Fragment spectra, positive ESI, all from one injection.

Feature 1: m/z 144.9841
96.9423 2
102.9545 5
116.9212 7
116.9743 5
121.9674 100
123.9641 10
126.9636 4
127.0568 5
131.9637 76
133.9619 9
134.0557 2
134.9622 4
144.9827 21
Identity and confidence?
Tentative composition C5H2N2NaS+. A better scan would help confirm this. Some main peaks are unassigned, so the spectrum may be mixed. It comes off at 581 s.

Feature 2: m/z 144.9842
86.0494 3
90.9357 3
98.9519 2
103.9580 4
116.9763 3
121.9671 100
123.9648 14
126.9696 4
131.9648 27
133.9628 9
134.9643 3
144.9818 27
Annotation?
Tentative composition C5H2N2NaS+. A better scan would help confirm this. Some main peaks are unassigned, so the spectrum may be mixed. It comes off at 582 s.

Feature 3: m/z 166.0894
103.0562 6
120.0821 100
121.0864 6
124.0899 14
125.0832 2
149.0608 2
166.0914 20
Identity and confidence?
Tentative composition C6H16NO2S+. A better scan would help confirm this. It comes off at 589 s.

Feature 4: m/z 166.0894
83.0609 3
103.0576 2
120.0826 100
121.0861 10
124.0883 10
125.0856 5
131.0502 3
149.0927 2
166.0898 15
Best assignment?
Tentative composition C6H16NO2S+. A better scan would help confirm this. It comes off at 590 s.

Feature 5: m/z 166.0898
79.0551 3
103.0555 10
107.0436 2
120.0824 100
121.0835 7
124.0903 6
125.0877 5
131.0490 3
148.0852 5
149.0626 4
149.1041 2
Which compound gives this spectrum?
Tentative composition C6H16NO2S+. A better scan would help confirm this. It comes off at 591 s.

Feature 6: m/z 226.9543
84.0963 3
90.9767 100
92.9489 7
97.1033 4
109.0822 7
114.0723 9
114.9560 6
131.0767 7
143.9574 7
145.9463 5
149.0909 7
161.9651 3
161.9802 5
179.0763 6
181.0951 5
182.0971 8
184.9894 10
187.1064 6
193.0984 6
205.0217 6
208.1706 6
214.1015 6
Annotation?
Likely inorganic or metal-containing ion. A better scan would help confirm this. It comes off at 594 s.

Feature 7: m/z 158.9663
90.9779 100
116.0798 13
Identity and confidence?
Likely inorganic or metal-containing ion. A better scan would help confirm this. It comes off at 594 s.

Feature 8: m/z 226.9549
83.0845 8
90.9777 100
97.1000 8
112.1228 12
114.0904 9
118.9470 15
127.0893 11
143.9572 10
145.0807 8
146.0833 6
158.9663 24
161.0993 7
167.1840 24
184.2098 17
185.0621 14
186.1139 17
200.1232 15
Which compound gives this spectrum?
Likely inorganic or metal-containing ion. A better scan would help confirm this. It comes off at 596 s.

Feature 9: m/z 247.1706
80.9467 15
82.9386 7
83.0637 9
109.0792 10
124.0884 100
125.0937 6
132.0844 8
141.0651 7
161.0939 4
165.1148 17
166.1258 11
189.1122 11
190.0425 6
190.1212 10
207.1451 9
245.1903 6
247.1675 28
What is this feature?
Tentative composition C16H23O2+. A better scan would help confirm this. It comes off at 598 s.

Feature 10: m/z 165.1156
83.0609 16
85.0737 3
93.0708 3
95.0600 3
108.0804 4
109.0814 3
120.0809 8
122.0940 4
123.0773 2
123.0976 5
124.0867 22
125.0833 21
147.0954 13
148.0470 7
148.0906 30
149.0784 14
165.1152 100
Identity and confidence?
The ion at 83.0609 would be the monomer if this is a proton-bound dimer. Low-mass fragments fit 120.0809 C8H10N+, 108.0804 C7H10N+, 93.0708 C7H9+, 83.0609 C4H7N2+. Formula: undetermined. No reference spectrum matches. It comes off at 599 s.

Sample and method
Source given for the study: Homo sapiens
MS platform: maXis
Study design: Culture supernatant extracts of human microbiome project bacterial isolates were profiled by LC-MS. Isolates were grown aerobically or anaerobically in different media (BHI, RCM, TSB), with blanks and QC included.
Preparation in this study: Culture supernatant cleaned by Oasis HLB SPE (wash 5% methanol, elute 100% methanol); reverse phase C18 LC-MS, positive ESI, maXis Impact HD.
Medium: tryptic soy broth
Material: culture supernatant
Extract: SPE, 100% methanol elution
Strain: Bifidobacterium angulatum F16 22
Setting: anaerobic
Method: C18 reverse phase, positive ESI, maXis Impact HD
Dataset: HMP cultures full set
Tags: bacteria, cultures, gut
